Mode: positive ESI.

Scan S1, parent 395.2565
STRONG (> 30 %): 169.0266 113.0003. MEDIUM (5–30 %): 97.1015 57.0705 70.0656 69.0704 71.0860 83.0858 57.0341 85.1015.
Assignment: Low-mass fragments fit 97.1015 C7H13+, 85.1015 C6H13+, 83.0858 C6H11+, 71.0860 C5H11+, 70.0656 C4H8N+, 69.0704 C5H9+, 57.0705 C4H9+, 57.0341 C3H5O+. It comes off at 329 s.

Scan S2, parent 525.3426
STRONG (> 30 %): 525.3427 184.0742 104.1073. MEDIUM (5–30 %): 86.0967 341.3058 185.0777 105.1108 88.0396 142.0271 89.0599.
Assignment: Low-mass fragments fit 104.1073 C5H14NO+, 89.0599 C4H9O2+, 88.0396 C3H6NO2+, 86.0967 C5H12N+. Commonly read as 104.1073 (choline), though other structures fit. It comes off at 330 s.

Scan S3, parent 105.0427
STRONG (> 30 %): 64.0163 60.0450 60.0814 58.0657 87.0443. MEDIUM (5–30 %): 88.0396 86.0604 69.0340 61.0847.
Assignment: Best ion formula, uncertain: C4H6N2Na+. Another ion of the same compound would help confirm this. It comes off at 330 s.

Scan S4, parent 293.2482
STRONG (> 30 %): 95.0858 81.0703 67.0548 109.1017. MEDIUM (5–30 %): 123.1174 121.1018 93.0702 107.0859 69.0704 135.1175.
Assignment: A weak lead: FA 18:3 methyl ester, C19H32O2, [M+H]+. It comes off at 331 s.
Fragment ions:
  67.0548 C5H7+
  69.0704 C5H9+
  81.0703 C6H9+
  93.0702 C7H9+
  95.0858 C7H11+ loss of C12H22O2
  107.0859 C8H11+ loss of C11H22O2
  109.1017 C8H13+ loss of C11H20O2
  121.1018 C9H13+ loss of C10H20O2
  123.1174 C9H15+ loss of C10H18O2
  135.1175 C10H15+ loss of C9H18O2

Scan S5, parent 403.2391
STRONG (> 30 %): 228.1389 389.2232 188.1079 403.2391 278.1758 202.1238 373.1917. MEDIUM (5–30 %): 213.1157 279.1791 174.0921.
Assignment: Possibly a dimer of the ion at 202.1238. Ranked ion formulas (unconfirmed): C26H31N2O2+, score 0.62. If C26H31N2O2+: fragment formulas: 389.2232 C25H29N2O2+, 373.1917 C24H25N2O2+, 228.1389 C15H18NO+, 202.1238 C13H16NO+, 188.1079 C12H14NO+, 174.0921 C11H12NO+. It comes off at 332 s.

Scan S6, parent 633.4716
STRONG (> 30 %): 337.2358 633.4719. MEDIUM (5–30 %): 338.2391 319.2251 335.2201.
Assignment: Best ion formula, uncertain: C36H66NaO7+. It comes off at 334 s.
Fragment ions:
  319.2251 C18H32NaO3+
  335.2201 C18H32NaO4+
  337.2358 C18H34NaO4+
  633.4719 C36H66NaO7+ (precursor)

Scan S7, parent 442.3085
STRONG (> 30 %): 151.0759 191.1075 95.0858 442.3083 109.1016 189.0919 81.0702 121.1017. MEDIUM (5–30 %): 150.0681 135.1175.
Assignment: Ranked ion formulas (unconfirmed): C24H45NO4P+, score 0.59; C26H40N3O3+, score 0.14. The first would be C24H44NO4P as [M+H]+. If C24H45NO4P+: fragment formulas: 135.1175 C10H15+, 121.1017 C9H13+, 109.1016 C8H13+, 95.0858 C7H11+, 81.0702 C6H9+. It comes off at 334 s.

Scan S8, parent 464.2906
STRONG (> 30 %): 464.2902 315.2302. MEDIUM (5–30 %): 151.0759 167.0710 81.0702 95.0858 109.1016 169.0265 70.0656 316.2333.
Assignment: Low-mass fragments fit 167.0710 C9H11O3+, 151.0759 C9H11O2+, 109.1016 C8H13+, 95.0858 C7H11+, 81.0702 C6H9+, 70.0656 C4H8N+. Commonly read as 70.0656 (proline immonium), though other structures fit. It comes off at 335 s.

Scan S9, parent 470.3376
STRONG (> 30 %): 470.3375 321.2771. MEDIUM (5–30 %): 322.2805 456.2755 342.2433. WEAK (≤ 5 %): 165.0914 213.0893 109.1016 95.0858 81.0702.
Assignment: Low-mass fragments fit 109.1016 C8H13+, 95.0858 C7H11+. It comes off at 335 s.

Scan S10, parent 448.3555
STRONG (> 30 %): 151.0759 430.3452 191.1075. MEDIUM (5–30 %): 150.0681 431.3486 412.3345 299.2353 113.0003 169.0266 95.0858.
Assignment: Ranked ion formulas (unconfirmed): C24H51NO4P+, score 0.47. Losses from the precursor: H2O to 430.3452, 2 H2O to 412.3345. Low-mass fragments fit 151.0759 C9H11O2+, 95.0858 C7H11+. It comes off at 335 s.

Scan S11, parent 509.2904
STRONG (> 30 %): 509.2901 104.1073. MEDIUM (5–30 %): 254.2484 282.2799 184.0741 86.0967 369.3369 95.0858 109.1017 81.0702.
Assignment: Low-mass fragments fit 109.1017 C8H13+, 104.1073 C5H14NO+, 95.0858 C7H11+, 86.0967 C5H12N+, 81.0702 C6H9+. Commonly read as 104.1073 (choline), though other structures fit. It comes off at 335 s.

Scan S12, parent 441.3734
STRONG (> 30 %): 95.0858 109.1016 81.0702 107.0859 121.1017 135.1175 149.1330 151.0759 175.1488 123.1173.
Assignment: Low-mass fragments fit 151.0759 C9H11O2+, 149.1330 C11H17+, 135.1175 C10H15+, 123.1173 C9H15+, 121.1017 C9H13+, 109.1016 C8H13+, 107.0859 C8H11+, 95.0858 C7H11+, 81.0702 C6H9+. It comes off at 336 s.

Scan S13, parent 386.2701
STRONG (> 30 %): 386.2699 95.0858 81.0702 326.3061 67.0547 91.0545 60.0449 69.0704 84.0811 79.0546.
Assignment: Low-mass fragments fit 95.0858 C7H11+, 91.0545 C7H7+, 84.0811 C5H10N+, 81.0702 C6H9+, 79.0546 C6H7+, 69.0704 C5H9+, 67.0547 C5H7+, 60.0449 C2H6NO+. Commonly read as 91.0545 (benzyl or tropylium), 84.0811 (lysine or pipecolate immonium), though other structures fit. It comes off at 336 s.

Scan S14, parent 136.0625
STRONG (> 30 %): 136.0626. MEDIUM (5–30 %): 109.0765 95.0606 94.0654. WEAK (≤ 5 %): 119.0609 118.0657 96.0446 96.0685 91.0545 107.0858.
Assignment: Best ion formula, uncertain: C5H6N5+. It comes off at 337 s.

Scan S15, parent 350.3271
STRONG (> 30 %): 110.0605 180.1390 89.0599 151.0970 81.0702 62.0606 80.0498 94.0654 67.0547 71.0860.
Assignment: Best ion formula, uncertain: C19H44NO4+. This scan alone may not settle the call. It comes off at 338 s.
Fragment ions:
  67.0547 C5H7+
  71.0860 C5H11+
  81.0702 C6H9+
  151.0970 C6H15O4+ loss of C13H29N

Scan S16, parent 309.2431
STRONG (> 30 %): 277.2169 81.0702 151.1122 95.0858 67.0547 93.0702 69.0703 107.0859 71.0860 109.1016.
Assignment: Likely the lipid FA 18:3;O methyl ester (C19H32O3, [M+H]+). It comes off at 338 s.
Fragment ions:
  67.0547 C5H7+
  69.0703 C5H9+
  71.0860 C5H11+
  81.0702 C6H9+
  93.0702 C7H9+
  95.0858 C7H11+
  107.0859 C8H11+
  109.1016 C8H13+
  151.1122 C10H15O+ loss of C9H18O2
  277.2169 C18H29O2+ loss of CH4O

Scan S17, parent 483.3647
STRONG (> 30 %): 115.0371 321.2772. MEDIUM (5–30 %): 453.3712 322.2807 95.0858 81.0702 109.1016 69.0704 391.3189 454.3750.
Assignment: Low-mass fragments fit 109.1016 C8H13+, 95.0858 C7H11+, 81.0702 C6H9+, 69.0704 C5H9+. It comes off at 340 s.

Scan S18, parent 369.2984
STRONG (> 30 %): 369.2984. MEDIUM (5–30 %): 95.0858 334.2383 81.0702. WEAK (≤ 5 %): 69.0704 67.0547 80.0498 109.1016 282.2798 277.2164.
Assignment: Low-mass fragments fit 109.1016 C8H13+, 95.0858 C7H11+, 81.0702 C6H9+, 80.0498 C5H6N+, 69.0704 C5H9+, 67.0547 C5H7+. It comes off at 340 s.

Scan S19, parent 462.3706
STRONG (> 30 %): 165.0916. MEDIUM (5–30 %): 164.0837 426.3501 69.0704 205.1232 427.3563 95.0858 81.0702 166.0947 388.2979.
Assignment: Ranked ion formulas (unconfirmed): C27H48N3O3+, score 0.55; C25H53NO4P+, score 0.43. The first would be C27H47N3O3 as [M+H]+. If C27H48N3O3+: fragments: 426.3501 C27H44N3O+, 388.2979 C23H38N3O2+, 205.1232 C13H17O2+, 165.0916 C10H13O2+, 95.0858 C7H11+, 81.0702 C6H9+, 69.0704 C5H9+. Losses from the precursor: 2 H2O to 426.3501. It comes off at 341 s.

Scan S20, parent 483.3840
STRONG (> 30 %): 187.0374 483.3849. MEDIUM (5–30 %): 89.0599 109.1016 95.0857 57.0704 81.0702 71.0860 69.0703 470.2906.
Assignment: Best ion formula, uncertain: C32H51O3+. It comes off at 342 s.
Fragment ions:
  57.0704 C4H9+
  69.0703 C5H9+
  71.0860 C5H11+
  81.0702 C6H9+
  95.0857 C7H11+
  109.1016 C8H13+
  483.3849 C32H51O3+ (precursor)
Ranked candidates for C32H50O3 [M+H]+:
  C=C(C)C1CCC2(COC(C)=O)CCC3(C)C(CCC4C5(C)CCC(=O)C(C)(C)C5CCC43C)C12, p=0.10
  none of these, p=0.90

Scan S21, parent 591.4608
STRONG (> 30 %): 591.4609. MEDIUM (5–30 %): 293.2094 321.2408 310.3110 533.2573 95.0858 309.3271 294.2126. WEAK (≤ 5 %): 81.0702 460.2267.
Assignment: Best ion formula, uncertain: C34H64NaO6+. It comes off at 343 s.
Fragment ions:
  81.0702 C6H9+
  95.0858 C7H11+
  293.2094 C16H30NaO3+
  321.2408 C18H34NaO3+
  591.4609 C34H64NaO6+ (precursor)

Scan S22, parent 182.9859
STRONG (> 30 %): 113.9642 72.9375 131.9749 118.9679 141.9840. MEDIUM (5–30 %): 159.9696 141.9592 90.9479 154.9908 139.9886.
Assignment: Reads as inorganic or metal-containing ion. It comes off at 344 s.

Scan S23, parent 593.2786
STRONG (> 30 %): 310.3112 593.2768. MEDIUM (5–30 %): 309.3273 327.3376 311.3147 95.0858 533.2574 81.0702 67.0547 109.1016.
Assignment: Losses from the precursor: C2H4O2 to 533.2574. Low-mass fragments fit 109.1016 C8H13+, 95.0858 C7H11+, 81.0702 C6H9+, 67.0547 C5H7+. It comes off at 344 s.

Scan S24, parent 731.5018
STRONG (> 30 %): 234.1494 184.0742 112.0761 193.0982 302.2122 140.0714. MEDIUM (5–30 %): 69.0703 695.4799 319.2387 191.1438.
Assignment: Ranked ion formulas (unconfirmed): C45H67N2O6+, score 0.26. Losses from the precursor: 2 H2O to 695.4799. Low-mass fragments fit 140.0714 C7H10NO2+, 112.0761 C6H10NO+, 69.0703 C5H9+. It comes off at 344 s.

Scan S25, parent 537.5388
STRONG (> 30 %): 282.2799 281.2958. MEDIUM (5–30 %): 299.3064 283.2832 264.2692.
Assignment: Tentatively N-[2-(hexadecanoylamino)ethyl]hexadecanamide, CCCCCCCCCCCCCCCC(=O)NCCNC(=O)CCCCCCCCCCCCCCC or a related isomer (C34H68N2O2, [M+H]+). Class: Fatty Acyls. It comes off at 344 s.
Fragment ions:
  264.2692 C18H34N+
  281.2958 C18H37N2+
  282.2799 C18H36NO+
  299.3064 C18H39N2O+
Ranked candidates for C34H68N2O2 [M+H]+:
  N-[2-(hexadecanoylamino)ethyl]hexadecanamide, CCCCCCCCCCCCCCCC(=O)NCCNC(=O)CCCCCCCCCCCCCCC, p=0.68
  none of these, p=0.32

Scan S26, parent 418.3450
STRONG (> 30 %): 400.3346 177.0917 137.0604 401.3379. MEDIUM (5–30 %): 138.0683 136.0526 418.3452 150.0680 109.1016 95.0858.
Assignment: Ranked ion formulas (unconfirmed): C23H49NO3P+, score 0.17; C25H44N3O2+, score 0.13. Losses from the precursor: H2O to 400.3346. Low-mass fragments fit 137.0604 C8H9O2+, 109.1016 C8H13+, 95.0858 C7H11+. It comes off at 345 s.

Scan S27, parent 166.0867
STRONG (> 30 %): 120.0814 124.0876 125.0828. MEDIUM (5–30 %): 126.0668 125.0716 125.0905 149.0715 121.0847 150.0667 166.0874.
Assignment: Tentatively Phenylalanine, NC(Cc1ccccc1)C(=O)O (C9H11NO2, [M+H]+). It comes off at 345 s.

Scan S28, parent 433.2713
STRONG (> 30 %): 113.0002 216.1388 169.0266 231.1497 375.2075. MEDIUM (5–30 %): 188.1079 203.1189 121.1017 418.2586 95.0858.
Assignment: C22H42O6P+; most likely C22H41O6P as [M+H]+. No structure assigned. This scan alone may not settle the call. It comes off at 346 s.
Fragment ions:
  95.0858 C7H11+
  113.0002 CH6O4P+
  121.1017 C9H13+
  169.0266 C4H10O5P+
Ranked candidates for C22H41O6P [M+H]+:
  CCCCCCCCC=CCCCCCCCC(=O)OCC1COP(=O)(OC)O1, p=0.21
  CCCCCC=CCC=CCCCCCCC=COCC(O)COP(=O)(O)OC (in silico), p=0.07
  none of these, p=0.72

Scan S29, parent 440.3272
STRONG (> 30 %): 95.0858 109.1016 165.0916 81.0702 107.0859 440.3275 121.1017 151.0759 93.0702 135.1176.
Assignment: Ranked ion formulas (unconfirmed): C27H42N3O2+, score 0.13. Low-mass fragments fit 135.1176 C10H15+, 121.1017 C9H13+, 109.1016 C8H13+, 107.0859 C8H11+, 95.0858 C7H11+, 93.0702 C7H9+, 81.0702 C6H9+. It comes off at 347 s.

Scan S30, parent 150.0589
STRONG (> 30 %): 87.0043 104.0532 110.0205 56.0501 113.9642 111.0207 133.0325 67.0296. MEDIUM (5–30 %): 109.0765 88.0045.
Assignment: The ion is C5H12NO2S+. Much of the strong signal is not assigned to this ion. It comes off at 347 s.

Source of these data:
Source: Mus musculus
MS platform: Q-Exactive
This injection: genotype: Apoe knockout; material: feces
Data set: ApoEKO IHC mousegut
Accession: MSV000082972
